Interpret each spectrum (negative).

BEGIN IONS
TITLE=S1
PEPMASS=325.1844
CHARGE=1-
183.012 35 C8H7O3S-
184.020 4 C8H8O3S-•
197.027 2 C9H9O3S-
325.184 100 C18H29O3S- precursor
END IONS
[M-H]- of C18H30O3S; a weak lead is 4-dodecan-6-ylbenzenesulfonic acid, CCCCCCC(CCCCC)c1ccc(S(=O)(=O)O)cc1 or something close to it. Likely class: Benzene and substituted derivatives. RT = 10.4 min Collision energy 35.
Structure candidates for C18H30O3S [M-H]-, most likely first: 4-dodecan-3-ylbenzenesulfonic acid, CCCCCCCCCC(CC)c1ccc(S(=O)(=O)O)cc1, p=0.30; 4-dodecan-2-ylbenzenesulfonic acid, CCCCCCCCCCC(C)c1ccc(S(=O)(=O)O)cc1, p=0.09; 4-dodecan-6-ylbenzenesulfonic acid, CCCCCCC(CCCCC)c1ccc(S(=O)(=O)O)cc1, p=0.03; 4-(4,6,8-trimethylnonan-3-yl)benzenesulfonic acid, CCC(c1ccc(S(=O)(=O)O)cc1)C(C)CC(C)CC(C)C, p=0.03; none of these, p=0.55

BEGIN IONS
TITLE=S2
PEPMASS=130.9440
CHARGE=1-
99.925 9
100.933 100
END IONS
Likely inorganic or metal-containing ion. RT = 10.4 min Collision energy 35.

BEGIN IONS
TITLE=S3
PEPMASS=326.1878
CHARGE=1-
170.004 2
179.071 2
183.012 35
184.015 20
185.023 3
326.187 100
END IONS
[M-H]- of C18H30O3S; a weak lead is 4-dodecan-6-ylbenzenesulfonic acid, CCCCCCC(CCCCC)c1ccc(S(=O)(=O)O)cc1 or something close to it. Likely class: Benzene and substituted derivatives. What was isolated is the M+1 isotope of that ion. RT = 10.4 min Collision energy 35.

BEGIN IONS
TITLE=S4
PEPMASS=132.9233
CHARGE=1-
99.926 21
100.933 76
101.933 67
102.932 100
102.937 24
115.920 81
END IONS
Likely inorganic or metal-containing ion. RT = 10.4 min Collision energy 35.

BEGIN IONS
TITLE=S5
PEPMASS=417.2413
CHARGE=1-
152.995 25 C3H6O5P-
281.248 100 C18H33O2-
417.239 7 C21H38O6P- precursor
END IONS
[M-H]- of C21H39O6P; a weak lead is CPA(18:1(9Z)/0:0), CCCCCCCCC=CCCCCCCCC(=O)OCC1COP(=O)(O)O1 or something close to it. RT = 10.4 min Collision energy 35.
Structure candidates for C21H39O6P [M-H]-, most likely first: CPA(18:1(9Z)/0:0), CCCCCCCCC=CCCCCCCCC(=O)OCC1COP(=O)(O)O1, p=0.66; none of these, p=0.34

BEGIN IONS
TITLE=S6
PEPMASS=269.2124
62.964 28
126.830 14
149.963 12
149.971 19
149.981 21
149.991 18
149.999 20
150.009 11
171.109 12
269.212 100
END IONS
Best ion formula, uncertain: C16H29O3-. This scan alone may not settle the call. Much of the strong signal is not assigned to this ion. RT = 10.4 min Collision energy 35.

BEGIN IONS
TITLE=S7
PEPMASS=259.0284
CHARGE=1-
92.026 26 C6H4O-•
93.034 12 C6H5O-
136.016 14 C7H4O3-•
137.024 14 C7H5O3-
179.071 100 C10H11O3- (*Oc1ccc(C(=O)OCCC)cc1)
259.028 10 C10H11O6S- precursor
END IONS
[M-H]- of C10H12O6S, probably propyl 4-hydroxybenzoate sulfate, CCCOC(=O)c1ccc(OS(=O)(=O)O)cc1. Likely class: Benzene and substituted derivatives. RT = 10.4 min Collision energy 35.
Structure candidates for C10H12O6S [M-H]-, most likely first: propyl 4-hydroxybenzoate sulfate, CCCOC(=O)c1ccc(OS(=O)(=O)O)cc1, p=0.76; none of these, p=0.24

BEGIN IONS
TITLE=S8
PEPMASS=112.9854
68.995 100 CF3-
84.990 5 CF3O-
END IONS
[M-H]- of C2HF3O2, probably Trifluoroacetic acid, O=C(O)C(F)(F)F. Likely class: Carboxylic acids and derivatives. RT = 10.5 min Collision energy 35.
Structure candidates for C2HF3O2 [M-H]-, most likely first: Trifluoroacetic acid, O=C(O)C(F)(F)F, p=0.81; none of these, p=0.19

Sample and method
Species: Homo sapiens
Mass spectrometer: Thermo Fusion Tribrid Orbitrap
Clinical group: non-IBD control
Material: colon biopsy
Treatment: none (non-IBD control)
Sample: factor: Control; sample source: Biopsy; chromatography: Reversed phase; ACQUITY UPLC CSH C18 (100 x 1 mm, 1.7 um)
Title: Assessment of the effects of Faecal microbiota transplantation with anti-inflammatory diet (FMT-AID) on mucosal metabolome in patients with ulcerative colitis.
